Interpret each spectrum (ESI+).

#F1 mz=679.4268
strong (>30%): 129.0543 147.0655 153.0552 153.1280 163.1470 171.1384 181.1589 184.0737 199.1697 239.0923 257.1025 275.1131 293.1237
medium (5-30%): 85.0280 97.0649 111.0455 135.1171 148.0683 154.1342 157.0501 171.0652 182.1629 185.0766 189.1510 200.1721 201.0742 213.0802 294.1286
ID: Fragments with one fitting formula: 135.1171 C10H15+, 129.0543 C6H9O3+, 97.0649 C6H9O+, 85.0280 C4H5O2+. RT = 7.5 min

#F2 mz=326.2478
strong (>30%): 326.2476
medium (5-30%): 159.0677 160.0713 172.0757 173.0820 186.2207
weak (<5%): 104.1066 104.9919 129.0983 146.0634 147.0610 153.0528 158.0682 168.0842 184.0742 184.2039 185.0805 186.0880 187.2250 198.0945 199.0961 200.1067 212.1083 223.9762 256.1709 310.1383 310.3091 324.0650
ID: The ion is C22H32NO+. This scan alone may not settle the call. Estimated probability 0.93. RT = 7.6 min.
Chance of each structure for C22H31NO [M+H]+: 3-[(E)-dodec-1-enyl]-2-methyl-1H-quinolin-4-one, CCCCCCCCCCC=Cc1c(C)[nH]c2ccccc2c1=O 0.15 | 2-[(Z)-dodec-7-enyl]-1-methylquinolin-4-one, CCCCC=CCCCCCCc1cc(=O)c2ccccc2n1C 0.09 | 2-[(E)-tridec-4-enyl]-1H-quinolin-4-one, CCCCCCCCC=CCCCc1cc(=O)c2ccccc2[nH]1 0.08 | 2-[(Z)-dodec-5-enyl]-1-methylquinolin-4-one, CCCCCCC=CCCCCc1cc(=O)c2ccccc2n1C 0.04 | not listed 0.64
Peak assignments: 159.0677 C10H9NO+• | 172.0757 C11H10NO+ | 326.2476 C22H32NO+ precursor

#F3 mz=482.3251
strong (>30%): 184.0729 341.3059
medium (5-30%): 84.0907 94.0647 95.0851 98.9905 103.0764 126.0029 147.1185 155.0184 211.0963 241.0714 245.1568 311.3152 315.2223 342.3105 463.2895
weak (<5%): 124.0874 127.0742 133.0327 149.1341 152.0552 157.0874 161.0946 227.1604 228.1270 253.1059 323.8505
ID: Neutral losses: C2H8NO4P to 341.3059. Fragments with one fitting formula: 95.0851 C7H11+, 94.0647 C6H8N+. RT = 7.6 min

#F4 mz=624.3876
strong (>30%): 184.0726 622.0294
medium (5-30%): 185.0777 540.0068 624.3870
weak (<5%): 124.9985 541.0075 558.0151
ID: A weak lead: PC 22:1;O2, C30H58NO10P, [M+H]+. Estimated probability 0.71. RT = 7.6 min.
Peak assignments: 184.0726 C5H15NO4P+ | 624.3870 C30H59NO10P+ precursor

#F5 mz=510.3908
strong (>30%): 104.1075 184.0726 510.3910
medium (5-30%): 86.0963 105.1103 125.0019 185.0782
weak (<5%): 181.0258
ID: Likely the lipid LPC O-18:0 (C26H56NO6P, [M+H]+). Estimated probability 0.75. RT = 7.6 min.
Peak assignments: 86.0963 C5H12N+ | 104.1075 C5H14NO+ | 181.0258 C5H10O5P+ | 184.0726 C5H15NO4P+

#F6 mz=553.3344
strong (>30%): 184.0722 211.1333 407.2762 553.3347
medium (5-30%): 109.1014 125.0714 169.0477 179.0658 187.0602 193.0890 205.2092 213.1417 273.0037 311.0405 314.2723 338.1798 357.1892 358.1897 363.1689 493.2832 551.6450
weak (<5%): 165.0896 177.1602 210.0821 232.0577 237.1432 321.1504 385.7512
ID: Neutral losses: C6H10O4 to 407.2762. Fragments with one fitting formula: 109.1014 C8H13+. RT = 7.8 min

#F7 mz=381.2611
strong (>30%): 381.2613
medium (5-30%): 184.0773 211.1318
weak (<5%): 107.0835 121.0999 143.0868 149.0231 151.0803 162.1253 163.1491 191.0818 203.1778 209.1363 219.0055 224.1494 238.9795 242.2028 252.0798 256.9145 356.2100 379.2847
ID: Tentative composition C20H38NaO5+. This scan alone may not settle the call. RT = 7.8 min

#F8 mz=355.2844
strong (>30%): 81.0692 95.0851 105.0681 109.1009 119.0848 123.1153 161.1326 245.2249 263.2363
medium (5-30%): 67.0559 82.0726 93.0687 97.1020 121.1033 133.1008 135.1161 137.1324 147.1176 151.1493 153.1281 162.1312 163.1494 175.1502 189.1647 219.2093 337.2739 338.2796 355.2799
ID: C21H39O4+; most likely C21H38O4 as [M+H]+. No structure assigned. Estimated probability 0.93. RT = 7.9 min.
Peak assignments: 81.0692 C6H9+ | 93.0687 C7H9+ | 95.0851 C7H11+ | 109.1009 C8H13+ | 119.0848 C9H11+ | 133.1008 C10H13+ | 135.1161 C10H15+ | 137.1324 C10H17+ | 161.1326 C12H17+ | 219.2093 C16H27+ | 245.2249 C18H29+ | 263.2363 C18H31O+ | 337.2739 C21H37O3+ | 355.2799 C21H39O4+ precursor

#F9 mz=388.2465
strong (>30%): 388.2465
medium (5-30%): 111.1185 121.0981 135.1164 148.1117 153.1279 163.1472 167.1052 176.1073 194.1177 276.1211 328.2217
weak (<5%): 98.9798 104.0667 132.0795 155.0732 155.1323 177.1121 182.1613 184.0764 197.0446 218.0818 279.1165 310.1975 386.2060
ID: Tentative composition C23H34NO4+. This scan alone may not settle the call. RT = 8.0 min

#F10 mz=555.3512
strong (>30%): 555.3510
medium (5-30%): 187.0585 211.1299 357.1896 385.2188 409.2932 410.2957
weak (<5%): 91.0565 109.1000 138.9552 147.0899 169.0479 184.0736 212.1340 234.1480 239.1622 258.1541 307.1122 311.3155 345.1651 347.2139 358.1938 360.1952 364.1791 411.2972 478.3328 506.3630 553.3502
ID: Tentatively CCCCCCCCCC(CC(=O)O)OC(=O)CC(CCCCCCC)OC1OC(C)C(O)C(O)C1O or a related isomer (C28H52O9, [M+Na]+). This scan alone may not settle the call. Estimated probability 0.51. RT = 8.1 min.
Chance of each structure for C28H52O9 [M+Na]+: CCCCCCCCCC(CC(=O)O)OC(=O)CC(CCCCCCC)OC1OC(C)C(O)C(O)C1O 0.08 | CCCCCCCCCC(CC(=O)OC(CCCCCCC)CC(=O)O)OC1OC(C)C(O)C(O)C1O 0.05 | not listed 0.87
Peak assignments: 109.1000 C8H13+ | 211.1299 C10H20NaO3+ | 239.1622 C12H24NaO3+ | 357.1896 C18H29O7+ | 385.2188 C18H34NaO7+ | 409.2932 C24H41O5+ | 555.3510 C28H52NaO9+ precursor

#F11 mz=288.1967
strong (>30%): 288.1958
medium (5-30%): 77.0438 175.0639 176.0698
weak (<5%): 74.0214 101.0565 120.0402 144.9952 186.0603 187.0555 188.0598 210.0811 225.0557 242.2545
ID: The ion is C18H26NO2+. This scan alone may not settle the call. RT = 8.1 min

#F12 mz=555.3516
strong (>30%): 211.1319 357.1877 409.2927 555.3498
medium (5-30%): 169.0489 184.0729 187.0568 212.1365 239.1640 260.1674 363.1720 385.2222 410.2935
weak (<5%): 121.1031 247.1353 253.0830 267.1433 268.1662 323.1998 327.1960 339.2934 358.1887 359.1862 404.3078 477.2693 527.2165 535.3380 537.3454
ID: Tentatively CCCCCCCCCC(CC(=O)O)OC(=O)CC(CCCCCCC)OC1OC(C)C(O)C(O)C1O or a related isomer (C28H52O9, [M+Na]+). Likely class: Fatty Acyls. Estimated probability 0.51. RT = 8.1 min.
Chance of each structure for C28H52O9 [M+Na]+: CCCCCCCCCC(CC(=O)O)OC(=O)CC(CCCCCCC)OC1OC(C)C(O)C(O)C1O 0.40 | CCCCCCCCCC(CC(=O)OC(CCCCCCC)CC(=O)O)OC1OC(C)C(O)C(O)C1O 0.15 | not listed 0.45
Peak assignments: 169.0489 C8H9O4+ | 184.0729 C9H12O4+• | 187.0568 C6H12NaO5+ | 211.1319 C12H19O3+ | 239.1640 C14H23O3+ | 267.1433 C11H23O7+ | 357.1877 C16H30NaO7+ | 385.2222 C20H33O7+ | 409.2927 C22H42NaO5+ | 555.3498 C28H52NaO9+ precursor

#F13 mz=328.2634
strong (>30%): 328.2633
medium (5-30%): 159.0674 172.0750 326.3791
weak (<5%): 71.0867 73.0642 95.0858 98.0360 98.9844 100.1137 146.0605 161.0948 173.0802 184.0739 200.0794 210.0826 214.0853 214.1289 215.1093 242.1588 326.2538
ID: Tentative composition C22H34NO+. RT = 8.2 min

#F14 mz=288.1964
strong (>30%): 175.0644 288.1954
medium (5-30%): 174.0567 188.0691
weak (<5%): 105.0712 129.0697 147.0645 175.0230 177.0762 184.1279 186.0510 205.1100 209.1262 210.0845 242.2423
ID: The ion is C18H26NO2+. This scan alone may not settle the call. RT = 8.2 min

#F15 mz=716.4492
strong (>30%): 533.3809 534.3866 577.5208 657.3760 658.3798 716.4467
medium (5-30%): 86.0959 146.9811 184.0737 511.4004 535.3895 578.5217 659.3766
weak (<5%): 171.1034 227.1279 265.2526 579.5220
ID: Tentative composition C35H68NNaO10P+. Estimated probability 0.55. RT = 8.2 min.
Peak assignments: 86.0959 C5H12N+ | 146.9811 C2H5NaO4P+ | 265.2526 C18H33O+ | 716.4467 C35H68NNaO10P+ precursor

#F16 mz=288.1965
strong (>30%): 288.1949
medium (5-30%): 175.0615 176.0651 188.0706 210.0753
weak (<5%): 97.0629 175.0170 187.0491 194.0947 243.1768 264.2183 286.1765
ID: The ion is C18H26NO2+. This scan alone may not settle the call. RT = 8.2 min

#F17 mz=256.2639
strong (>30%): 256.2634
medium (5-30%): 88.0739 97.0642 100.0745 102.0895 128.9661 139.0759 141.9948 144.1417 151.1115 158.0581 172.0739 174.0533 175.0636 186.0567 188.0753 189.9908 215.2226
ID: The ion is C16H34NO+. This scan alone may not settle the call. RT = 8.2 min

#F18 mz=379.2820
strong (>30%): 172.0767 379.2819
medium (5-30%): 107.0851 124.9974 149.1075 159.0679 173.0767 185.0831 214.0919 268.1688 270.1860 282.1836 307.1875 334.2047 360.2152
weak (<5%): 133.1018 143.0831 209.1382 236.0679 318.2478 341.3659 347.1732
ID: The ion is C21H40NaO4+. This ion alone may not settle the call. RT = 8.5 min

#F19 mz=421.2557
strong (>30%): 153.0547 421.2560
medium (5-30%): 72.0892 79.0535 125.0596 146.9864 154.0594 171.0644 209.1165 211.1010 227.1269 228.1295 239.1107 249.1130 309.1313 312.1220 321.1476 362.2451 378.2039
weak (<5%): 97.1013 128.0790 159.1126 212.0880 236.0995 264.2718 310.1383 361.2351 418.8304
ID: Fragments with one fitting formula: 153.0547 C8H9O3+, 125.0596 C7H9O2+, 79.0535 C6H7+. RT = 8.7 min

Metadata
MS platform: impact
Medium: Winstanley artificial sputum medium
Setting: static 24-well plate, 37 C
Time: 72 h
Run type: medium control
Dataset: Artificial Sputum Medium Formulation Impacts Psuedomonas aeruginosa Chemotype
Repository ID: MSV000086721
